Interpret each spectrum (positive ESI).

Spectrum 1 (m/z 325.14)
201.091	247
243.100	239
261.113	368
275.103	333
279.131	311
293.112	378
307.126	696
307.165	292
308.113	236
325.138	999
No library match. No formula scored well. Elutes at 216 s.

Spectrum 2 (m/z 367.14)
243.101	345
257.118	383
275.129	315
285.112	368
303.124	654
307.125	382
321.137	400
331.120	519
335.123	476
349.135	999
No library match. No formula scored well. Elutes at 217 s.

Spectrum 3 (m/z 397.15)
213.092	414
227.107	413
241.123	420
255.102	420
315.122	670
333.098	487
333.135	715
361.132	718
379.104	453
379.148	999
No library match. No formula scored well. Elutes at 217 s.

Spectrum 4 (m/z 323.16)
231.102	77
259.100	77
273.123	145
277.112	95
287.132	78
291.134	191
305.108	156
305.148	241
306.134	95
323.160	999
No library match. No formula scored well. Elutes at 218 s.

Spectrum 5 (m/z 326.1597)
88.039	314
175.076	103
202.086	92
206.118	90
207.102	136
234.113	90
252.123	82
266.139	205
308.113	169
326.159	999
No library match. No formula scored well. Small ions: 88.039 C3H6NO2+. Elutes at 219 s.

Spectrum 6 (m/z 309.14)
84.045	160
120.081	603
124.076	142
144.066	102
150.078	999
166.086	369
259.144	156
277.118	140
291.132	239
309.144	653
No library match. No formula scored well. Small ions: 144.066 C6H10NO3+, 124.076 C7H10NO+, 120.081 C8H10N+, 84.045 C4H6NO+. Elutes at 220 s.

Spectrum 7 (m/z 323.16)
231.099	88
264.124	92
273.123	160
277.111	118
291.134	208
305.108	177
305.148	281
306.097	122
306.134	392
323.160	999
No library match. No formula scored well. Elutes at 225 s.

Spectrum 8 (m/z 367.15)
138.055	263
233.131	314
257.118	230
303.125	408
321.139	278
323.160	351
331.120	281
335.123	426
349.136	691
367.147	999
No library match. No formula scored well. Small ions: 138.055 C7H8NO2+. Elutes at 226 s.

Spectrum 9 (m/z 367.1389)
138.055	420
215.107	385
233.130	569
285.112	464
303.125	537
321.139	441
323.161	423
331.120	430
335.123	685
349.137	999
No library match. No formula scored well. Elutes at 226 s.

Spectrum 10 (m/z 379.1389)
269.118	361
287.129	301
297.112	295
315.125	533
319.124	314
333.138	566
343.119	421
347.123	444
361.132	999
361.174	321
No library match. No formula scored well. Elutes at 227 s.

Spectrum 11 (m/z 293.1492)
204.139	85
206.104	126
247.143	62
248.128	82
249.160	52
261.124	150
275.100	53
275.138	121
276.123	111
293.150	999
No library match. No formula scored well. Elutes at 227 s.

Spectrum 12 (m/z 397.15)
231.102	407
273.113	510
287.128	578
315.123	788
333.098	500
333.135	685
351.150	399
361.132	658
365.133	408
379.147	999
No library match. No formula scored well. Elutes at 227 s.

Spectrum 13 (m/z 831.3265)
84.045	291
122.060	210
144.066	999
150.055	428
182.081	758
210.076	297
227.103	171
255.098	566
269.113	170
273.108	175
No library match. No formula scored well. Small ions: 144.066 C6H10NO3+, 122.060 C7H8NO+, 84.045 C4H6NO+. Elutes at 229 s.

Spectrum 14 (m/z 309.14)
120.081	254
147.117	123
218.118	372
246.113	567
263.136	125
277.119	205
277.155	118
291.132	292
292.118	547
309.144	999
Reads as calcium adduct ion (CaC10H27N3O3S+). Elutes at 229 s.

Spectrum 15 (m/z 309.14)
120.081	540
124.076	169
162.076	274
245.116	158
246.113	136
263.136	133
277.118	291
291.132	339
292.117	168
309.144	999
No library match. No formula scored well. Small ions: 120.081 C8H10N+. Elutes at 231 s.

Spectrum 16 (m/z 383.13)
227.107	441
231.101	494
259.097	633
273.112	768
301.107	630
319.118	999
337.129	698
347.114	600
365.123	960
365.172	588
Reads as calcium adduct ion (CaC18H28O4Cl+). Elutes at 231 s.

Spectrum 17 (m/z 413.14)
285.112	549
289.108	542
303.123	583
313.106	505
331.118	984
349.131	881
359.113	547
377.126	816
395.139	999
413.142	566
Reads as calcium adduct ion (CaC14H31NO8S+). A better scan would help confirm this. Elutes at 232 s.

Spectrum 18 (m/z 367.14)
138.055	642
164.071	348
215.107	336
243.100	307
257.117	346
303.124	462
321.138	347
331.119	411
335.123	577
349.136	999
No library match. No formula scored well. Small ions: 138.055 C7H8NO2+. Elutes at 232 s.

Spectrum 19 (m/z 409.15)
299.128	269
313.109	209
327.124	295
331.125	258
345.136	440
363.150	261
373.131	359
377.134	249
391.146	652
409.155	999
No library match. No formula scored well. Elutes at 233 s.

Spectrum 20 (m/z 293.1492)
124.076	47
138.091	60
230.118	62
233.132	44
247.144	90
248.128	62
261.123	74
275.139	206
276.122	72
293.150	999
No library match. No formula scored well. Small ions: 124.076 C7H10NO+. Elutes at 234 s.

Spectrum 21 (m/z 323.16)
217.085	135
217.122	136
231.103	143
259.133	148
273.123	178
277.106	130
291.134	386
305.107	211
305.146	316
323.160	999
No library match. No formula scored well. Elutes at 237 s.

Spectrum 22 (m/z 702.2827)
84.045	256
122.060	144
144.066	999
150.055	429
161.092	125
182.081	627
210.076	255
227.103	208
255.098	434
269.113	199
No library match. No formula scored well. Small ions: 161.092 C6H13N2O3+, 144.066 C6H10NO3+, 122.060 C7H8NO+, 84.045 C4H6NO+. Elutes at 237 s.

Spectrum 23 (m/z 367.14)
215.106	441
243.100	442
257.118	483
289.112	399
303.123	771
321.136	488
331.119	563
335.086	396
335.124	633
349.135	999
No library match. No formula scored well. Elutes at 238 s.

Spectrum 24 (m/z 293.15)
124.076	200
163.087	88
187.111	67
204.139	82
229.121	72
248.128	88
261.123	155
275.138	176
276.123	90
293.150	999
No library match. No formula scored well. Small ions: 124.076 C7H10NO+. Elutes at 240 s.

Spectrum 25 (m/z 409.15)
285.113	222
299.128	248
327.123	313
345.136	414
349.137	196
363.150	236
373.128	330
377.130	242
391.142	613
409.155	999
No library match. No formula scored well. Elutes at 242 s.

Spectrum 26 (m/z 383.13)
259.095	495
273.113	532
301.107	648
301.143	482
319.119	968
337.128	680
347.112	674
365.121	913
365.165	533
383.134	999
Reads as calcium adduct ion (CaC18H28O4Cl+). Elutes at 243 s.

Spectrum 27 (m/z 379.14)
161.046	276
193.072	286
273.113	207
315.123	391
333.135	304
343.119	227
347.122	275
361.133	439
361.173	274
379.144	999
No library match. No formula scored well. Elutes at 244 s.

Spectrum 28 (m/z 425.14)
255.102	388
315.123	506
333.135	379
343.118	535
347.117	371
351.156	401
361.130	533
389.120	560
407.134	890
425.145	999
Reads as calcium adduct ion (CaC15H31NO8S+). A better scan would help confirm this. Elutes at 244 s.

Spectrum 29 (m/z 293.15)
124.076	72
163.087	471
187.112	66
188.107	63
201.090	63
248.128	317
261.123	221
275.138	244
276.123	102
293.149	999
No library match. No formula scored well. Elutes at 247 s.

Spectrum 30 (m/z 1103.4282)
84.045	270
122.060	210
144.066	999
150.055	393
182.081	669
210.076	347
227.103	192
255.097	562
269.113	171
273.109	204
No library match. No formula scored well. Small ions: 144.066 C6H10NO3+, 122.060 C7H8NO+, 84.045 C4H6NO+. Elutes at 249 s.

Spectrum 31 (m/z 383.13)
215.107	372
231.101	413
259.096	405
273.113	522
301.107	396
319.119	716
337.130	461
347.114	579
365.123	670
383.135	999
Reads as calcium adduct ion (CaC18H28O4Cl+). Elutes at 249 s.

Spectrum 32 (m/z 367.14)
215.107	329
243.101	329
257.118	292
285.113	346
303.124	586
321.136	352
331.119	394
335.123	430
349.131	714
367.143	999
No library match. No formula scored well. Elutes at 250 s.

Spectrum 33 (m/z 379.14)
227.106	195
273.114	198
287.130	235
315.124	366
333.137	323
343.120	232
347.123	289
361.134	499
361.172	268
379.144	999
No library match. No formula scored well. Elutes at 251 s.

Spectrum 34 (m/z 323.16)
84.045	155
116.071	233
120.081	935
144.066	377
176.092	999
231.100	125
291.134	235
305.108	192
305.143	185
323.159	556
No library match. No formula scored well. Small ions: 144.066 C6H10NO3+, 120.081 C8H10N+, 116.071 C5H10NO2+, 84.045 C4H6NO+. Elutes at 255 s.

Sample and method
Source given for the study: environmental samples
Acquired on: Q Exactive
Sample: method: C18 reverse phase, positive ESI, Q Exactive; latitude and longitude as deposited: 34.85 N, 121.43 W; extract: PPL solid-phase extraction, methanol elution; material: seawater dissolved organic matter
Project: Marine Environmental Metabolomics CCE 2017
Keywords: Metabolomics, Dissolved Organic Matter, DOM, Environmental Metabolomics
